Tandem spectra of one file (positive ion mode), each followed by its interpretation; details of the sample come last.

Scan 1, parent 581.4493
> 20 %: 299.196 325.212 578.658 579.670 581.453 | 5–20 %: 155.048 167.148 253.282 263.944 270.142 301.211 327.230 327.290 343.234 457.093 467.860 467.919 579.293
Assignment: Best ion formula, uncertain: C36H62NaO4+. A better scan would help confirm this. Eluted at 603 s.

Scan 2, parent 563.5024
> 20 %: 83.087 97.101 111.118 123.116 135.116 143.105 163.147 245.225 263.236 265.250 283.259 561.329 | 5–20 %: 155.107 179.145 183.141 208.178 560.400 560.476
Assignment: Ion formula C36H67O4+; adduct and structure open. A better scan would help confirm this. Estimated probability 0.94. Eluted at 605 s.

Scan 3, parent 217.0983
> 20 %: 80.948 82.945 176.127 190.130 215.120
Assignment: Likely inorganic or metal-containing ion. A better scan would help confirm this. Estimated probability 0.59. Eluted at 592 s.

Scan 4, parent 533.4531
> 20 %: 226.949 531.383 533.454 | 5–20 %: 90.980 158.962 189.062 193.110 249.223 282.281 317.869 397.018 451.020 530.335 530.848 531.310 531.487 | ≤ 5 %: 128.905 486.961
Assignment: Ion formula C32H62NaO4+; adduct and structure open. This ion alone may not settle the call. Eluted at 600 s.

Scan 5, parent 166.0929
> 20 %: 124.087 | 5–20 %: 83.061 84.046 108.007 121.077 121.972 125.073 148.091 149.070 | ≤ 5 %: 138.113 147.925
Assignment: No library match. No confident formula. Eluted at 610 s.

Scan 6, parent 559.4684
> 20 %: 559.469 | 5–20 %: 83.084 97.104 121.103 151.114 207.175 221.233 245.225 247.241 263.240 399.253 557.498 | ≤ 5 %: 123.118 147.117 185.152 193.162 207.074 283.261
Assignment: Best ion formula, uncertain: C36H63O4+. A better scan would help confirm this. Eluted at 606 s.

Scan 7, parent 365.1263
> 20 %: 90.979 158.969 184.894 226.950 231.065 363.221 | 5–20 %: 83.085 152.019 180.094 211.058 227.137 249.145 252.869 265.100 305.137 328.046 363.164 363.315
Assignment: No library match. No confident formula. By mass alone: 83.085 C6H11+. Eluted at 597 s.

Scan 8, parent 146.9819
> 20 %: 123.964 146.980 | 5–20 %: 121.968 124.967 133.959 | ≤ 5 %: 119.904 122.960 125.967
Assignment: Likely inorganic or metal-containing ion. Estimated probability 0.80. Eluted at 616 s.

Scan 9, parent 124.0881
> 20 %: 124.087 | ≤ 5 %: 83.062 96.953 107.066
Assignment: Best ion formula, uncertain: C6H10N3+. A better scan would help confirm this. Estimated probability 0.56. Eluted at 610 s.

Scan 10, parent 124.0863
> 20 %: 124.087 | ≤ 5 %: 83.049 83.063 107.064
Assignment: Best ion formula, uncertain: C6H10N3+. Eluted at 613 s.

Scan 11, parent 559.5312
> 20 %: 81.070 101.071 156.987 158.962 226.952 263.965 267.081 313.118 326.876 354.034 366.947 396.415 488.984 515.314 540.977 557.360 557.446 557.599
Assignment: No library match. No confident formula. By mass alone: 101.071 C4H9N2O+, 81.070 C6H9+. Eluted at 597 s.

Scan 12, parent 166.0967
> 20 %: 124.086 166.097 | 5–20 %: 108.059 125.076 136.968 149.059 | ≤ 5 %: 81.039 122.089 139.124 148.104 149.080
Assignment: Best ion formula, uncertain: C8H12N3O+. A better scan would help confirm this. Estimated probability 0.74. Eluted at 596 s.

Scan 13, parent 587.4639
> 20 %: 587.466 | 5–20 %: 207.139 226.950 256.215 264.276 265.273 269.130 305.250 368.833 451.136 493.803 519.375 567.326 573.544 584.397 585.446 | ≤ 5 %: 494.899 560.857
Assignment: Best ion formula, uncertain: C37H63O5+. A better scan would help confirm this. Eluted at 591 s.

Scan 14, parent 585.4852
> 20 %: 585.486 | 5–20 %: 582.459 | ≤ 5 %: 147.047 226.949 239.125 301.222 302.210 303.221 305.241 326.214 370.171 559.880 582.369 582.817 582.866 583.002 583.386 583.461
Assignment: Best ion formula, uncertain: C36H66NaO4+. A better scan would help confirm this. Eluted at 604 s.

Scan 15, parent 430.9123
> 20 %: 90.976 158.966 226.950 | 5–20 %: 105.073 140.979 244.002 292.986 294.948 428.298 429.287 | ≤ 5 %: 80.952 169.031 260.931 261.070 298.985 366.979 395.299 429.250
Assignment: Likely inorganic or metal-containing ion. Estimated probability 0.80. Eluted at 613 s.

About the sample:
Source: Homo sapiens
Acquired on: impact
Study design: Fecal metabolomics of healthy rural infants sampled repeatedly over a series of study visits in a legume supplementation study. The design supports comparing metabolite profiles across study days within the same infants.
Time: day 0
Extract: ethanol-water (9:1)
Method: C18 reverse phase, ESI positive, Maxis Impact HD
Material: feces
Clinical group: healthy
Dataset: Malawi Legume Study
